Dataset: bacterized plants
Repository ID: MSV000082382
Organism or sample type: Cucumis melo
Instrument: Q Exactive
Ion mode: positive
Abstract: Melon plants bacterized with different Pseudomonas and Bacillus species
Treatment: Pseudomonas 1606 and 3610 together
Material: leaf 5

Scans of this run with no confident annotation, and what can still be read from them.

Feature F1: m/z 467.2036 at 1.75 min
81.0334,2.0
85.0286,8.3 C4H5O2+
96.0805,2.0
97.0289,2.3
110.0962,3.3
122.0600,2.5
138.0914,36.1 C8H12NO+
140.0708,28.5 C7H10NO2+
166.0865,61.6 C9H12NO2+
176.0711,4.1 C10H10NO2+
213.1034,6.2 C13H13N2O+
216.1019,2.6
218.1189,3.0
232.1337,3.1
241.1331,12.4 C15H17N2O+
242.1178,3.9
246.1129,24.6 C14H16NO3+
256.1216,3.5
259.1453,3.8
260.1278,34.2 C15H18NO3+
269.1284,58.3 C16H17N2O2+
274.1306,4.1
287.1393,13.1 C16H19N2O3+
288.1229,16.4 C16H18NO4+
305.1495,100.0 C16H21N2O4+
Best ion formula, uncertain: C22H31N2O9+. Confidence 0.62.

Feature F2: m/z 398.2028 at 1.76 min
85.0286,100.0 C4H5O2+
87.0443,7.6 C4H7O2+
91.0389,3.3
95.0856,2.1
97.0285,76.2 C5H5O2+
99.0442,7.4 C5H7O2+
109.0285,9.6 C6H5O2+
111.0806,6.8 C7H11O+
115.0391,39.7 C5H7O3+
127.0390,48.1 C6H7O3+
133.0496,47.8 C5H9O4+
145.0497,85.4 C6H9O4+
163.0601,21.5 C6H11O5+
183.1021,5.2 C10H15O3+
199.0602,2.5
201.1120,6.9 C10H17O4+
213.1125,3.0
223.0599,5.7
231.1223,6.1 C11H19O5+
241.0709,9.9
259.0814,16.2
277.0914,3.0
295.1040,10.3
[M+NH4]+ of C16H28O10; a weak lead is C=C(C)CCOC1OC(COC2OCC(O)C(O)C2O)C(O)C(O)C1O or something close to it. Class: Fatty Acyls. Confidence 0.52.
Ranked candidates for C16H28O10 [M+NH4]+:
- 0.08 C=C(C)CCOC1OC(COC2OCC(O)C(O)C2O)C(O)C(O)C1O
- 0.05 C=C(C)CCOC1OC(COC2OC(CO)C(O)C2O)C(O)C(O)C1O
- 0.05 CCC=CCOC1OC(COC2OCC(O)C(O)C2O)C(O)C(O)C1O
- 0.82 other

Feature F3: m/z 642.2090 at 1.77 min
76.0219,27.4 C2H6NS+
84.0445,4.7 C4H6NO+
116.0167,4.8 C4H6NOS+
130.0500,4.3 C5H8NO3+
140.1031,2.5
144.0113,9.4 C5H6NO2S+
162.0221,59.8 C5H8NO3S+
179.0487,100.0
215.0497,4.4
233.0591,22.0
243.1112,3.0
245.0581,2.7
245.0932,2.3
271.1085,13.1 C15H15N2O3+
287.1037,3.8
289.1185,4.2
291.0643,4.6 C10H15N2O6S+
299.1010,3.0
305.1134,2.7
308.0909,95.8
308.7246,2.3
335.1232,12.0
337.9023,2.1
394.8478,2.5
Best ion formula, uncertain: C26H36N5O12S+. Confidence 0.62.

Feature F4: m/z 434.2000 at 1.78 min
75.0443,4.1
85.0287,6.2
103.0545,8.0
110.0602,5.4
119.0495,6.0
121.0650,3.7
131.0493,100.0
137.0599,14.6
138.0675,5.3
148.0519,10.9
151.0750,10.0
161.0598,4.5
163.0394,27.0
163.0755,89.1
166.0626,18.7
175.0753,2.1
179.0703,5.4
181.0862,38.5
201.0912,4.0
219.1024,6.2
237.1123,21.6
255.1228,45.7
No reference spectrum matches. Formula candidates: C23H32NO5S+ 0.74; C17H33NNaO10+ 0.21. If right, neutral C23H31NO5S, [M+H]+. Assuming C23H32NO5S+: assigned ions: 255.1228 C13H19O5+, 237.1123 C13H17O4+, 219.1024 C13H15O3+, 201.0912 C13H13O2+, 181.0862 C10H13O3+, 179.0703 C10H11O3+, 163.0755 C10H11O2+, 163.0394 C9H7O3+, 161.0598 C10H9O2+, 151.0750 C9H11O2+, 137.0599 C8H9O2+, 131.0493 C9H7O+, 119.0495 C8H7O+, 110.0602 C6H8NO+, 103.0545 C8H7+, 85.0287 C4H5O2+, 75.0443 C3H7O2+.

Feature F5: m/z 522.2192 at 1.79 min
85.0286,6.4 C4H5O2+
87.0442,9.7 C4H7O2+
97.0285,13.1 C5H5O2+
105.0700,16.5 C8H9+
115.0391,20.1 C5H7O3+
133.0495,14.5 C5H9O4+
133.0648,25.8 C9H9O+
145.0500,2.1
150.0762,4.2 C5H12NO4+
161.0599,100.0 C10H9O2+
180.0871,2.2
193.0861,53.4 C11H13O3+
211.0966,3.8
[M+NH4]+ of C22H32O13; a weak lead is COc1cc(C=CCO)cc(OC)c1OC1OC(CO)C(O)C(O)C1OC1OCC(O)(CO)C1O or something close to it. Class: Organooxygen compounds. Confidence 0.53.
Ranked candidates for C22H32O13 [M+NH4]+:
- 0.28 Tinosinen, COc1cc(C=CCO)cc(OC)c1OC1OC(CO)C(O)C(OC2OCC(O)(CO)C2O)C1O
- 0.19 COc1cc(C=CCO)cc(OC)c1OC1OC(CO)C(O)C(O)C1OC1OCC(O)(CO)C1O
- 0.05 COc1cc(C=CCO)cc(OC2OC(CO)C(O)C(O)C2OC2OCC(O)(CO)C2O)c1OC
- 0.05 COc1cc(C=CCO)cc(OC)c1OC1OCC(O)(COC2OC(CO)C(O)C(O)C2O)C1O
- 0.05 COc1cc(C=CCO)cc(OC)c1OC1OC(COC2OCC(O)(CO)C2O)C(O)C(O)C1O
- 0.38 other

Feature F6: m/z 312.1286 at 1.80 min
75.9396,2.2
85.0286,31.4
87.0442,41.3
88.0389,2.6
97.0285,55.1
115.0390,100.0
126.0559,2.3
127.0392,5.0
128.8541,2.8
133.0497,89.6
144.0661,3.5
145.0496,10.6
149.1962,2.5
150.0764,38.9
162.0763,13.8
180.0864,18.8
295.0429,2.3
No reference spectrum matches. No confident formula. Losses from the precursor: C5H8O4 to 180.0864, C6H10O5 to 150.0764. Small ions: 162.0763 C6H12NO4+, 150.0764 C5H12NO4+, 145.0496 C6H9O4+, 133.0497 C5H9O4+, 115.0390 C5H7O3+, 97.0285 C5H5O2+, 87.0442 C4H7O2+, 85.0286 C4H5O2+.

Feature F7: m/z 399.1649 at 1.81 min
81.0340,2.4
85.0285,19.8 C4H5O2+
97.0286,7.7 C5H5O2+
103.0544,14.6 C8H7+
109.0280,2.3
127.0389,2.9
131.0492,100.0 C9H7O+
133.0649,2.3
145.0287,3.2
145.0496,2.6
148.0521,18.2 C9H8O2+•
161.0598,13.9 C10H9O2+
163.0754,60.0 C10H11O2+
177.0551,35.3 C10H9O3+
201.0900,2.3
237.1109,4.3
324.7980,2.2
399.1628,20.7 precursor
The ion is C19H27O9+. A better scan would help confirm this. Confidence 0.93.
Ranked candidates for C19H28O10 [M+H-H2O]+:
- 0.11 COc1cc(C=CCO)ccc1OC(CO)COC1OC(CO)C(O)C(O)C1O
- 0.04 COc1cc(C=CCOC(CO)COC2OC(CO)C(O)C(O)C2O)ccc1O
- 0.85 other

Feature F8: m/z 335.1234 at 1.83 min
99.9518,2.7
155.1069,2.5
185.0984,2.4
200.0695,2.7
215.1182,3.7
227.0820,2.9
229.0968,16.9 C13H13N2O2+
239.0828,3.2
243.1132,33.4 C14H15N2O2+
245.0919,24.2 C13H13N2O3+
253.0957,2.8
257.0928,10.6 C14H13N2O3+
259.1079,3.8
271.1075,100.0 C15H15N2O3+
281.0909,10.1
287.1026,21.3 C15H15N2O4+
289.1186,4.2 C15H17N2O4+
299.1021,26.8 C16H15N2O4+
305.1135,2.8
317.1132,22.2 C16H17N2O5+
335.1198,4.8
Ion C16H19N2O6+, likely [M+H]+ of C16H18N2O6; structure open. Confidence 0.86.

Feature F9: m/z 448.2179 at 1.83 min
85.0285,5.4 C4H5O2+
91.0544,10.3 C7H7+
97.0283,4.2 C5H5O2+
163.0392,100.0 C9H7O3+
177.0543,3.8
181.0492,4.3 C9H9O4+
211.8571,2.6
241.1430,4.0
251.1275,4.9 C14H19O4+
269.1375,3.6
307.0821,5.1
325.0893,5.3
381.7140,2.9
396.4289,2.6
448.2154,15.4 precursor
Best ion formula, uncertain: C20H34NO10+. A better scan would help confirm this. Confidence 0.74.

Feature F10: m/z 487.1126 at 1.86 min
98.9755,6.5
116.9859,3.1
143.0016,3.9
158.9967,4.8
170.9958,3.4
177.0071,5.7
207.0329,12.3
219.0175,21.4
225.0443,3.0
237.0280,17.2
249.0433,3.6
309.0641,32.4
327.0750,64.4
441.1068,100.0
Likely metal adduct ion. Confidence 0.55.

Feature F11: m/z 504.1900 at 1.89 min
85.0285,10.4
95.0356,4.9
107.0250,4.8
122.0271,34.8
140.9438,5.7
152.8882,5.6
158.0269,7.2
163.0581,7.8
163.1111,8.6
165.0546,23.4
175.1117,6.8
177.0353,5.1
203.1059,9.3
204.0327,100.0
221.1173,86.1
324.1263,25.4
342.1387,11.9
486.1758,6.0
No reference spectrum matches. No confident formula. Losses from the precursor: C6H12O6 to 324.1263. Small ions: 85.0285 C4H5O2+.

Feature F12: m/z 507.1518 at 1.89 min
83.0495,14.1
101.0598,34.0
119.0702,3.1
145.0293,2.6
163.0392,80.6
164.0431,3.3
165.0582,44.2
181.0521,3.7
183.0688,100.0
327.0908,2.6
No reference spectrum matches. No confident formula. Small ions: 101.0598 C5H9O2+, 83.0495 C5H7O+.

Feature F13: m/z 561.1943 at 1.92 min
137.0596,3.2
203.0526,100.0 C6H12NaO6+
381.1298,15.5
561.1942,40.5 precursor
Likely Tanegoside (Not validated), COc1cc(C2OCC(C(OC3OC(CO)C(O)C(O)C3O)c3ccc(O)c(OC)c3)C2CO)ccc1O or a close isomer (C26H34O12, [M+Na]+). Class: Lignan glycosides. Confidence 0.86.
Ranked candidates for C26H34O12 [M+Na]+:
- 0.18 Tanegoside (Not validated), COc1cc(C2OCC(C(OC3OC(CO)C(O)C(O)C3O)c3ccc(O)c(OC)c3)C2CO)ccc1O
- 0.82 other

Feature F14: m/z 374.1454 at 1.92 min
85.0286,4.3 C4H5O2+
86.0966,2.8
124.0755,10.7
145.0287,16.4 C9H5O2+
145.0497,2.6
177.0548,100.0 C10H9O3+
177.0903,2.4
195.0653,49.7 C10H11O4+
212.1280,14.4 C11H18NO3+
[M+NH4]+ of C16H20O9; a weak lead is COc1cc(C=CC(=O)O)ccc1OC1OC(CO)C(O)C(O)C1O or something close to it. Class: Organooxygen compounds. Confidence 0.59.
Ranked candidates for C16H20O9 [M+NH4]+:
- 0.59 COc1cc(C=CC(=O)O)ccc1OC1OC(CO)C(O)C(O)C1O
- 0.12 Feruloyl Hexoside, COc1cc(C=CC(=O)OC2OC(CO)C(O)C(O)C2O)ccc1O
- 0.29 other

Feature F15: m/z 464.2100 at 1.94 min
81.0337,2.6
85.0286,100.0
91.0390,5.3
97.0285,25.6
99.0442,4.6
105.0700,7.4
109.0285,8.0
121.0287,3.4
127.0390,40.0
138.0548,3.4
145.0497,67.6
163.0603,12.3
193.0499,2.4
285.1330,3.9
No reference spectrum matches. Formula candidates: C24H34NO6S+ 0.38. Small ions: 163.0603 C6H11O5+, 145.0497 C6H9O4+, 127.0390 C6H7O3+, 109.0285 C6H5O2+, 105.0700 C8H9+, 97.0285 C5H5O2+, 91.0390 C3H7O3+, 85.0286 C4H5O2+.

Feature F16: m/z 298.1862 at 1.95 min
85.0284,23.5 C4H5O2+
88.0395,7.4
119.1069,100.0 C6H15O2+
125.9069,5.5
131.0865,5.7 C10H11+
143.0700,7.5 C7H11O3+
156.0771,23.5
165.0546,23.4
194.0812,9.7
212.0919,30.9
230.1025,6.5
Ion C12H28NO7+, likely [M+NH4]+ of C12H24O7; structure open. A better scan would help confirm this. Confidence 0.92.
